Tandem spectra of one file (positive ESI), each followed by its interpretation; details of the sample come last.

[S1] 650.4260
    (93.0697 30) C7H9+
    (95.0856 44) C7H11+
    (107.0852 48) C8H11+
    (109.1010 100) C8H13+
    (119.0853 34) C9H11+
    (131.0855 30) C10H11+
    (139.0755 34) C8H11O2+
    (153.0906 39) C9H13O2+
    (173.1321 85) C13H17+
    (185.1324 50) C14H17+
    (187.1474 54) C14H19+
    (189.1634 25) C14H21+
    (359.2705 27)
    (435.3241 39)
Result: C36H60NO9+; most likely C36H56O9 as [M+NH4]+. No structure assigned. Class: Prenol lipids. RT = 4.5 min

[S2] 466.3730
    (85.1010 17) C6H13+
    (87.0439 25) C4H7O2+
    (89.0596 48)
    (103.0387 100) C4H7O3+
    (103.0752 75) C5H11O2+
    (121.0860 19) C5H13O3+
    (131.0697 10) C6H11O3+
    (133.0854 25)
    (147.0650 10) C6H11O4+
    (147.1013 9) C7H15O3+
    (207.1223 19) C9H19O5+
    (235.1173 6) C10H19O6+
    (253.1279 16) C10H21O7+
    (449.3472 5) C24H49O7+
Result: Ion formula probably C24H52NO7+. RT = 5.7 min.
Chance of each structure for C24H48O7 [M+NH4]+: 0.31 CCCCCCCCCCCCCCOCCOCCOCCOCCOCC(=O)O | 0.69 not listed

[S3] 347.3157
    (85.1012 8) C6H13+
    (89.0596 100)
    (133.0858 17)
    (151.0961 31) C6H15O4+
    (190.8487 4)
    (243.9910 4)
Result: Likely 2-[2-(2-tetradecoxyethoxy)ethoxy]ethanol, CCCCCCCCCCCCCCOCCOCCOCCO or a close isomer (C20H42O4, [M+H]+). Class: Organooxygen compounds. RT = 5.7 min.
Chance of each structure for C20H42O4 [M+H]+: 0.72 2-[2-(2-tetradecoxyethoxy)ethoxy]ethanol, CCCCCCCCCCCCCCOCCOCCOCCO | 0.28 not listed

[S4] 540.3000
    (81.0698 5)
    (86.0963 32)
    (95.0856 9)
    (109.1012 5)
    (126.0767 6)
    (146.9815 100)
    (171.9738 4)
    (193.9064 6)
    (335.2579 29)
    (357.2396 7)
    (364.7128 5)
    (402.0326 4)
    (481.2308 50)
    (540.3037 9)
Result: Small ions: 109.1012 C8H13+, 95.0856 C7H11+, 86.0963 C5H12N+. Commonly read as 86.0963 (leucine or isoleucine immonium), though other structures fit. Formula: undetermined. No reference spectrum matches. RT = 4.8 min

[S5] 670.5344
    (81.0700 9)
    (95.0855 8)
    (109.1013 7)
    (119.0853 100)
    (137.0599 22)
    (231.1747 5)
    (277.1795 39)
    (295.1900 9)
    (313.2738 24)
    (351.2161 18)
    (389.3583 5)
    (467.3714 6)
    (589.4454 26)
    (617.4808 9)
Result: Small ions: 137.0599 C8H9O2+, 119.0853 C9H11+, 109.1013 C8H13+, 95.0855 C7H11+, 81.0700 C6H9+. Ranked ion formulas (unconfirmed): C37H72N3O7+ (score 0.37, explains 87%). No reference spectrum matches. RT = 6.2 min

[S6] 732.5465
    (89.0594 6) C4H9O2+
    (115.0752 7) C6H11O2+
    (117.0908 100) C6H13O2+
    (175.1328 31) C9H19O3+
    (180.9441 6)
    (184.0725 22) C9H12O4+•
    (233.1746 6) C12H25O4+
    (297.9342 6)
    (300.2893 10) C18H38NO2+
    (318.2996 39) C18H40NO3+
    (390.1744 6)
    (392.0175 7)
    (393.9579 6)
    (559.7181 6)
Result: Ion formula probably C36H78NO13+. RT = 4.9 min

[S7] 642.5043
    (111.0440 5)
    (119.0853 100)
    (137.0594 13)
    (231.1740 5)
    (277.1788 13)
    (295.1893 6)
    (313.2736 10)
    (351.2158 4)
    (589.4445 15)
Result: Small ions: 119.0853 C9H11+, 111.0440 C6H7O2+. Formula: undetermined. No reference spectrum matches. RT = 6.0 min

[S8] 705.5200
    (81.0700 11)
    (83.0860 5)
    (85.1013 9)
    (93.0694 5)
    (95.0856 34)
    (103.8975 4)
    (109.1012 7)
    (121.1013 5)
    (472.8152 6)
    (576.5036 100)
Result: Ranked ion formulas (unconfirmed): C42H74O6P+ (score 0.53, explains 87%). The first would be C42H73O6P as [M+H]+. Under C42H74O6P+: fragments: 121.1013 C9H13+, 109.1012 C8H13+, 95.0856 C7H11+, 93.0694 C7H9+, 85.1013 C6H13+, 83.0860 C6H11+, 81.0700 C6H9+. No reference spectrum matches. RT = 6.1 min

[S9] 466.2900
    (81.0700 20) C6H9+
    (83.0856 9) C6H11+
    (93.0698 7) C7H9+
    (95.0855 21) C7H11+
    (109.1012 11) C8H13+
    (112.9997 35) CH6O4P+
    (123.1166 7) C9H15+
    (169.0258 65) C4H10O5P+
    (184.0731 6) C5H15NO4P+
    (263.2363 7) C18H31O+
    (337.2731 100) C21H37O3+
Result: [M+NH4]+ of C22H41O7P; a weak lead is CCCCCC=CCC=CCCCCCCCC(=O)OCC(O)COP(=O)(O)OC or something close to it. Class: Glycerophospholipids. RT = 5.2 min.
Chance of each structure for C22H41O7P [M+NH4]+: 0.52 CCCCCC=CCC=CCCCCCCCC(=O)OCC(O)COP(=O)(O)OC | 0.04 CCCCCC=CCC=CCCCCCCCC(=O)OC(CO)COP(=O)(O)OC (in silico) | 0.44 not listed

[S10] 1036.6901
    (84.0446 19) C4H6NO+
    (86.0963 100) C5H12N+
    (102.0551 10) C4H8NO2+
    (199.1808 23) C11H23N2O+
    (201.1226 11) C9H17N2O3+
    (227.1752 20) C12H23N2O2+
    (229.1169 8)
    (328.1880 8) C16H22N7O+
    (352.2461 10)
    (370.2567 8)
    (418.0930 6)
    (441.2709 7)
    (496.5963 6)
    (654.0873 6)
Result: C53H94N7O13+; most likely C53H93N7O13 as [M+H]+. No structure assigned. Class: Peptidomimetics. RT = 5.7 min.
Chance of each structure for C53H93N7O13 [M+H]+: 0.30 Surfactin C, CC(C)CCCCCCCCCC1CC(O)=NC(CCC(=O)O)C(O)=NC(CC(C)C)C(O)=NC(CC(C)C)C(O)=NC(C(C)C)C(O)=NC(CC(=O)O)C(O)=NC(CC(C)C)C(O)=NC(CC(C)C)C(=O)O1 | 0.08 CCCCCCCCCCCCC1CC(=O)NC(CCC(=O)O)C(=O)NC(CC(C)C)C(=O)NC(CC(C)C)C(=O)NC(C(C)C)C(=O)NC(CC(=O)O)C(=O)NC(CC(C)C)C(=O)NC(CC(C)C)C(=O)O1 | 0.07 CCC(C)CCCCCCCCC1CC(O)=NC(CCC(=O)O)C(O)=NC(CC(C)C)C(O)=NC(CC(C)C)C(O)=NC(C(C)C)C(O)=NC(CC(=O)O)C(O)=NC(CC(C)C)C(O)=NC(CC(C)C)C(=O)O1 | 0.05 CCC(C)CCCCCCCCC1CC(=O)NC(CCC(=O)O)C(=O)NC(CC(C)C)C(=O)NC(CC(C)C)C(=O)NC(C(C)C)C(=O)NC(CC(=O)O)C(=O)NC(CC(C)C)C(=O)NC(C(C)CC)C(=O)O1 | 0.04 [Ile7]-surfactin, CCC(C)C1NC(=O)C(CC(C)C)NC(=O)C(CC(=O)O)NC(=O)C(C(C)C)NC(=O)C(CC(C)C)NC(=O)C(CC(C)C)NC(=O)C(CCC(=O)O)NC(=O)CC(CCCCCCCCCC(C)C)OC1=O | 0.46 not listed

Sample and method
Sample origin: Cucumis melo
Instrument: Q Exactive
Study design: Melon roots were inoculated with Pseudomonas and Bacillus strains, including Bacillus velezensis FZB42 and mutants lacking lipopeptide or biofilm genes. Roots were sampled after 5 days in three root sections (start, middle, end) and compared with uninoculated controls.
Run details: material: root, start section; treatment: Bacillus velezensis FZB42; genotype: FZB42 bmyA mutant; time: 5 days
Project: bacterized roots
MassIVE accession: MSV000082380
